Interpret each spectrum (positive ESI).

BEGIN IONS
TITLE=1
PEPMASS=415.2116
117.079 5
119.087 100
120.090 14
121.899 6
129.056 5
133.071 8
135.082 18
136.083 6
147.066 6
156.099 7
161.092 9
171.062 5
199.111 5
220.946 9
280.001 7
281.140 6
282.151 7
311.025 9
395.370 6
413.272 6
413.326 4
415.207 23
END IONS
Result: Fragment formulas: 281.140 C15H21O5+, 199.111 C14H15O+, 147.066 C6H11O4+, 135.082 C9H11O+, 129.056 C6H9O3+, 119.087 C9H11+. Ion C24H31O6+, likely [M+H]+ of C24H30O6; structure open. tR 5.4 min.

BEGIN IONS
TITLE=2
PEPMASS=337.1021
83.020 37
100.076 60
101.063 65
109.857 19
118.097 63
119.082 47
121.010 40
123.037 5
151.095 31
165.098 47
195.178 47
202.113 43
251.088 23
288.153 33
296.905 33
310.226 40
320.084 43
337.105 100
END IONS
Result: Best ion formula, uncertain: C18H18NaO5+. This ion alone may not settle the call. Some main peaks are unassigned, so the spectrum may be mixed. tR 3.5 min.

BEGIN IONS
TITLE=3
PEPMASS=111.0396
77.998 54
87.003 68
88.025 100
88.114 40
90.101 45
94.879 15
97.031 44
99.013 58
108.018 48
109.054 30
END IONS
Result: No confident match or formula. tR 4.0 min.

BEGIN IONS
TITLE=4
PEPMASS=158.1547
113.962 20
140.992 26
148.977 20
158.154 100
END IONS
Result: Best ion formula, uncertain: C9H20NO+. A better scan would help confirm this. tR 4.5 min.

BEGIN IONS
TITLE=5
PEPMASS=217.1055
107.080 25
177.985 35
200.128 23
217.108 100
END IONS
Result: Best ion formula, uncertain: C10H17O5+. A better scan would help confirm this. tR 2.9 min.

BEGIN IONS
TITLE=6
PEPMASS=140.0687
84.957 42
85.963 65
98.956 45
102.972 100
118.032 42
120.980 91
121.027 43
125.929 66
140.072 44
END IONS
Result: Best ion formula, uncertain: C5H11NNaO2+. This ion alone may not settle the call. Some main peaks are unassigned, so the spectrum may be mixed. tR 3.5 min.

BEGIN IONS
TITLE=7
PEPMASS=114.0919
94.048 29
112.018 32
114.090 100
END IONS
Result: Best ion formula, uncertain: C6H12NO+. A better scan would help confirm this. tR 3.8 min.

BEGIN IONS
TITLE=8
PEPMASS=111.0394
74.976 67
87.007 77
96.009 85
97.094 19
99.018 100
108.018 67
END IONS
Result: Not annotated. tR 3.3 min.

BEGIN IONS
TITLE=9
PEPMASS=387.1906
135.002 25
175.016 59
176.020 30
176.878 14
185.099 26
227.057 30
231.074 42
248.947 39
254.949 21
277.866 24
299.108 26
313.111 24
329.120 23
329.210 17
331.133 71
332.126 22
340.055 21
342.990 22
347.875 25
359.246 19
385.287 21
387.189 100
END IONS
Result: Best ion formula, uncertain: C21H27N2O5+. A better scan would help confirm this. Some main peaks are unassigned, so the spectrum may be mixed. tR 5.2 min.

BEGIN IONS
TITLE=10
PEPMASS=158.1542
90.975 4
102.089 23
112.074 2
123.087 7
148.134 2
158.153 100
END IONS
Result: Best ion formula, uncertain: C9H20NO+. tR 4.4 min.

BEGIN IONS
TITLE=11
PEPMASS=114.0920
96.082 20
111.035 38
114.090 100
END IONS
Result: Precursor loses H2O to 96.082. Best ion formula, uncertain: C6H12NO+. A better scan would help confirm this. tR 3.8 min.

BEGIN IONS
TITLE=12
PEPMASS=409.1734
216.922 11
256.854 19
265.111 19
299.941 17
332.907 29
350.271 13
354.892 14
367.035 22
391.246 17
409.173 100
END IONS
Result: Best ion formula, uncertain: C21H26N2NaO5+. This ion alone may not settle the call. tR 5.3 min.

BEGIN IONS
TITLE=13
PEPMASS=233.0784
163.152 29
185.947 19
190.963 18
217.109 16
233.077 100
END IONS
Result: Best ion formula, uncertain: C11H14NaO4+. This ion alone may not settle the call. tR 3.4 min.

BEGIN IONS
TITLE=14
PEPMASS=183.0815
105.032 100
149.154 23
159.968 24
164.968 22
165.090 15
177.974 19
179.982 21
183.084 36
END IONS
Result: The ion is C13H11O+. A better scan would help confirm this. tR 5.1 min.

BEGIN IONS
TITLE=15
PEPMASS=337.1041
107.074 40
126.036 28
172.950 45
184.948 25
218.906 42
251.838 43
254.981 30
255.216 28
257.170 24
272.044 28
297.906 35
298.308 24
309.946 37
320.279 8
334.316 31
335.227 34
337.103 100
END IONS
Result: Best ion formula, uncertain: C18H18NaO5+. This ion alone may not settle the call. Some main peaks are unassigned, so the spectrum may be mixed. tR 2.8 min.

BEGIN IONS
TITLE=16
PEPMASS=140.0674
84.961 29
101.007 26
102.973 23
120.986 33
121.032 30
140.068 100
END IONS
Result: Best ion formula, uncertain: C5H11NNaO2+. This ion alone may not settle the call. tR 3.9 min.

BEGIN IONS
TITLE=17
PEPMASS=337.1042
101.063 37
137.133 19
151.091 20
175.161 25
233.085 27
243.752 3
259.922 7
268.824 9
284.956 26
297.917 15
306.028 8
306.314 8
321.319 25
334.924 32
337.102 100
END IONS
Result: Best ion formula, uncertain: C18H18NaO5+. This ion alone may not settle the call. tR 3.5 min.

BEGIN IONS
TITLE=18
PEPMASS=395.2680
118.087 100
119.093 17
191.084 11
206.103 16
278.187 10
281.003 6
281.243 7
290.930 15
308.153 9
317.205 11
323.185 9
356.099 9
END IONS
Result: Ranked ion formulas (unconfirmed): C25H35N2O2+ 0.28. tR 4.1 min.

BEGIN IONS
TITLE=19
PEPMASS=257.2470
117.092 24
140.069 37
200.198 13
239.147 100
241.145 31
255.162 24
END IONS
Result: Best ion formula, uncertain: C16H33O2+. A better scan would help confirm this. Some main peaks are unassigned, so the spectrum may be mixed. tR 3.0 min.

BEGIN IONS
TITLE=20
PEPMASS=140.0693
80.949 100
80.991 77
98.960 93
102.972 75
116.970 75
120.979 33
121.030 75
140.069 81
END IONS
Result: Best ion formula, uncertain: C5H11NNaO2+. This ion alone may not settle the call. tR 3.4 min.

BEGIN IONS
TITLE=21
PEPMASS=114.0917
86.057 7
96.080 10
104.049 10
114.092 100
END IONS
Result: Ion C6H12NO+, likely [M+H]+ of C6H11NO; structure open. tR 5.0 min.

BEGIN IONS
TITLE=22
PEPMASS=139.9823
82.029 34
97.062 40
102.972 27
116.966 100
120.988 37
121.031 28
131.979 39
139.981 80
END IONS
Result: Likely inorganic or metal-containing ion. A better scan would help confirm this. tR 2.8 min.

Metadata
Instrument: maXis
Method: C18 positive ESI, maXis Q-TOF
Run type: blank
Project: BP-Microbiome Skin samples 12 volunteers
